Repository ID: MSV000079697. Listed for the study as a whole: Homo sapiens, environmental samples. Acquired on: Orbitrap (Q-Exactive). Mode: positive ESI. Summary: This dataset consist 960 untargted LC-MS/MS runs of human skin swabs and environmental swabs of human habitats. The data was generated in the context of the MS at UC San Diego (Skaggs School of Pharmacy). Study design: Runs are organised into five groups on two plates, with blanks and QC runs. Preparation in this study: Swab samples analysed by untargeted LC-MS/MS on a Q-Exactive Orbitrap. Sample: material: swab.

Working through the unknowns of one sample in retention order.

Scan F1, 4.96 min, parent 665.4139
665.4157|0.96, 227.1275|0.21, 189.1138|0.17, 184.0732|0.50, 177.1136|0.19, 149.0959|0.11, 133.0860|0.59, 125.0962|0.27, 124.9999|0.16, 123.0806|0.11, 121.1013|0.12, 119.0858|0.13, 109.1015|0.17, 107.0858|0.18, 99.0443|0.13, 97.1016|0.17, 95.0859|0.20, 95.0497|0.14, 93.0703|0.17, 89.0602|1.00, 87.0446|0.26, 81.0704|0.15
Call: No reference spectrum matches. No confident formula. Small ions: 125.0962 C8H13O+, 123.0806 C8H11O+, 121.1013 C9H13+, 119.0858 C9H11+, 109.1015 C8H13+, 107.0858 C8H11+, 99.0443 C5H7O2+, 97.1016 C7H13+, 95.0859 C7H11+, 95.0497 C6H7O+, 93.0703 C7H9+, 89.0602 C4H9O2+, 87.0446 C4H7O2+, 81.0704 C6H9+.

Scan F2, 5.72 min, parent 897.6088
897.6108|1.00 (C44H90NaO16+ precursor), 309.2794|0.02 (C20H37O2+), 177.1146|0.01, 133.0858|0.03, 117.0926|0.01, 112.0882|0.01, 110.0728|0.01, 89.0602|0.05 (C4H9O2+), 87.0446|0.02 (C4H7O2+), 81.0711|0.01
Call: [M+Na]+ of C44H90O16; a weak lead is CCCCCCCCCCCCCCOCCOCCOCCOCCOCCOCCOCCOCCOCCOCCOCCOCCOCCOCCOCCO or something close to it. This ion alone may not settle the call. Confidence 0.51.

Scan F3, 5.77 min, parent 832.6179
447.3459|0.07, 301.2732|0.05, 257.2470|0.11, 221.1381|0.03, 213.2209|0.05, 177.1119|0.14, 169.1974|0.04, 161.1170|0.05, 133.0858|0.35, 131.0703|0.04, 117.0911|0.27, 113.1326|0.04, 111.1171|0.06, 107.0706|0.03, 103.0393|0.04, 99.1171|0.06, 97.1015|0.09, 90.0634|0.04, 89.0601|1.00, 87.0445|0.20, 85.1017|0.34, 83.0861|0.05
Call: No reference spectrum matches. No confident formula. Small ions: 117.0911 C6H13O2+, 111.1171 C8H15+, 99.1171 C7H15+, 97.1015 C7H13+, 89.0601 C4H9O2+, 87.0445 C4H7O2+, 85.1017 C6H13+, 83.0861 C6H11+.

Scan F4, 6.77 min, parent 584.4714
567.4547|0.03, 310.2861|0.03, 309.2789|0.14 (C20H37O2+), 283.2664|0.03, 177.1146|0.16 (C11H15NO+•), 134.0909|0.02, 133.0858|0.52, 125.0005|0.02, 117.0923|0.07, 112.0870|0.14, 112.0816|0.03, 111.0928|0.06, 110.0727|0.07, 97.1022|0.03, 90.0643|0.02, 89.0601|1.00 (C4H9O2+), 87.0452|0.08, 85.1017|0.17 (C6H13+), 85.0774|0.07, 83.0866|0.04, 81.0710|0.04, 80.0556|0.02
Call: [M+NH4]+ of C30H62O9; a weak lead is CCCCCCCCCCCCCCOCCOCCOCCOCCOCCOCCOCCOCCO or something close to it. Confidence 0.62.
Structure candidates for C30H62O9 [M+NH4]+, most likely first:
  CCCCCCCCCCCCCCOCCOCCOCCOCCOCCOCCOCCOCCO, p=0.62
  not listed, p=0.38

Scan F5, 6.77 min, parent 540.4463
532.0559|0.03, 523.4293|0.10, 327.2060|0.09, 309.2827|0.04, 285.2821|0.03, 283.2661|0.04, 283.1790|0.03, 233.1763|0.03, 221.1406|0.03, 177.1117|0.20, 134.0902|0.03, 133.0859|0.62, 117.0911|0.18 (C6H13O2+), 112.0883|0.03, 111.1177|0.03, 97.1023|0.03, 90.0646|0.03, 89.0602|1.00, 87.0449|0.05 (C4H7O2+), 85.1018|0.21 (C6H13+), 85.0770|0.03, 83.0868|0.04
Call: [M+NH4]+ of C28H58O8; a weak lead is CCCCCCCCCCCCCCOCCOCCOCCOCCOCCOCCOCCO or something close to it. Confidence 0.51.
Structure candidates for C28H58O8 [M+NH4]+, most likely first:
  CCCCCCCCCCCCCCOCCOCCOCCOCCOCCOCCOCCO, p=0.51
  not listed, p=0.49

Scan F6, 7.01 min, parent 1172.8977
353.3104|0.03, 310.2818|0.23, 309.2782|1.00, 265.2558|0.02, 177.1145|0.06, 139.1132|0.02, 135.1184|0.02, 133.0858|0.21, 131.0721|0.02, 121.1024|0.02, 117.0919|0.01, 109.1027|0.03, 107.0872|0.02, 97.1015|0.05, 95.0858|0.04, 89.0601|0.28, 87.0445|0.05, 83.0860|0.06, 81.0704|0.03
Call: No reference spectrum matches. No confident formula. Small ions: 97.1015 C7H13+, 89.0601 C4H9O2+, 87.0445 C4H7O2+, 83.0860 C6H11+.

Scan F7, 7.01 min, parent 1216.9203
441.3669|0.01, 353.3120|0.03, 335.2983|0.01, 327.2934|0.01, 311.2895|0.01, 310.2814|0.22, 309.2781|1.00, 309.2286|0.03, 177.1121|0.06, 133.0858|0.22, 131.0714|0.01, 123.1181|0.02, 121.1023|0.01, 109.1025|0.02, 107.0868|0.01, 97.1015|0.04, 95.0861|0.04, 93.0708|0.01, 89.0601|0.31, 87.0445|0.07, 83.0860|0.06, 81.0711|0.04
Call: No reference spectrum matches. No confident formula. Small ions: 89.0601 C4H9O2+, 87.0445 C4H7O2+, 83.0860 C6H11+.

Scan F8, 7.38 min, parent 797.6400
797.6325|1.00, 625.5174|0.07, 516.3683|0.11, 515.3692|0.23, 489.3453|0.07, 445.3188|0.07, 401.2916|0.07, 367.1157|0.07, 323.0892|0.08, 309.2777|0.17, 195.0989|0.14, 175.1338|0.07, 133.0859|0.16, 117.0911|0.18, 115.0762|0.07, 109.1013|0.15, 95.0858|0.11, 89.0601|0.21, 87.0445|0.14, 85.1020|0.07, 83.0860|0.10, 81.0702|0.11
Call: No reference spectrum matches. No confident formula. Small ions: 117.0911 C6H13O2+, 115.0762 C6H11O2+, 109.1013 C8H13+, 95.0858 C7H11+, 89.0601 C4H9O2+, 87.0445 C4H7O2+, 85.1020 C6H13+, 83.0860 C6H11+, 81.0702 C6H9+.

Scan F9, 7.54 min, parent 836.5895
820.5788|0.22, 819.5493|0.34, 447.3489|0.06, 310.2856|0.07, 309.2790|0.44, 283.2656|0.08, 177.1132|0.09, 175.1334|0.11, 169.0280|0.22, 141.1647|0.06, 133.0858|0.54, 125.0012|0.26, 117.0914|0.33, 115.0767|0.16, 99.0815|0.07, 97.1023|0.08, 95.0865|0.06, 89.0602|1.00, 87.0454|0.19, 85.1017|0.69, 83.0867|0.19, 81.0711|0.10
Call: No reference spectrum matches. No confident formula. Small ions: 141.1647 C10H21+, 117.0914 C6H13O2+, 89.0602 C4H9O2+, 85.1017 C6H13+.

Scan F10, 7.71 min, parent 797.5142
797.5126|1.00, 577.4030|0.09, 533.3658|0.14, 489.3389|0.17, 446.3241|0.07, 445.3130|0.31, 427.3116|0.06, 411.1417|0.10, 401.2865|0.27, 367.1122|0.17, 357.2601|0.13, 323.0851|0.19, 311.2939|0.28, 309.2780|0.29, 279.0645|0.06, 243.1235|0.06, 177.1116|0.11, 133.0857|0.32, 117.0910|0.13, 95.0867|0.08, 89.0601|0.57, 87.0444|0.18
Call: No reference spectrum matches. No confident formula. Small ions: 89.0601 C4H9O2+, 87.0444 C4H7O2+.
